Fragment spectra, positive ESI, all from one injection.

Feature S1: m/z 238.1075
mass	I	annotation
56.965	8
59.050	9	C3H7O+
87.044	12	C4H7O2+
89.060	43	C4H9O2+
120.081	100	C8H10N+
131.107	5
133.086	11	C6H13O3+
159.066	6	C7H11O4+ loss of C5H5N
160.070	6
192.102	30	C11H14NO2+ loss of CH2O2
211.028	20
221.013	7
229.039	21
-> [M+H]+ of C12H15NO4; best candidate, uncertain: N-lactoyl-phenylalanine, CC(O)C(=O)NC(Cc1ccccc1)C(=O)O. Likely class: Carboxylic acids and derivatives. (p = 0.60). Retention 2.8 min.
Candidates for C12H15NO4 [M+H]+, with the chance of each: N-lactoyl-phenylalanine, CC(O)C(=O)NC(Cc1ccccc1)C(=O)O: 0.60 | other: 0.40

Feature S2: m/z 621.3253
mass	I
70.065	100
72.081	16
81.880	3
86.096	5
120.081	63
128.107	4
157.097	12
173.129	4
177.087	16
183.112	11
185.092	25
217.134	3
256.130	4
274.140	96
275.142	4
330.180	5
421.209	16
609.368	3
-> Low-mass fragments fit 157.097 C7H13N2O2+, 120.081 C8H10N+, 72.081 C4H10N+, 70.065 C4H8N+. Commonly read as 120.081 (phenylalanine immonium), 70.065 (proline immonium), though other structures fit. Retention 2.8 min.

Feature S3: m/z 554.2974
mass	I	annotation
63.006	3
70.065	100	C4H8N+
84.081	6	C5H10N+
86.097	5	C5H12N+
95.963	4
98.060	14	C5H8NO+
116.071	7	C5H10NO2+
120.081	8	C8H10N+
126.055	6	C6H8NO2+
127.087	7	C6H11N2O+
129.103	5	C6H13N2O+
136.938	3
155.082	6	C7H11N2O2+
195.113	7	C10H15N2O2+
213.124	38	C10H17N2O3+
217.133	8	C13H17N2O+
310.174	30
407.230	6
-> Tentatively NC(Cc1ccccc1)C(=O)N1CCCC1C(=O)N1CCCC1C(=O)N1CCCC1C(=O)N1CCCC1C(=O)O or a related isomer (C29H39N5O6, [M+H]+). Likely class: Polypeptides. (p = 0.61). Retention 2.8 min.
Candidates for C29H39N5O6 [M+H]+, with the chance of each: NC(Cc1ccccc1)C(=O)N1CCCC1C(=O)N1CCCC1C(=O)N1CCCC1C(=O)N1CCCC1C(=O)O: 0.61 | other: 0.39

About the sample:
Organism: Homo sapiens
MS platform: Q Exactive
Preparation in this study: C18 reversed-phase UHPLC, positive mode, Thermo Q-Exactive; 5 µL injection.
Time: waking
Method: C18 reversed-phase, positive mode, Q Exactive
Data set: SEED - - part 1 Jan 2018
Keywords: SEED, Human
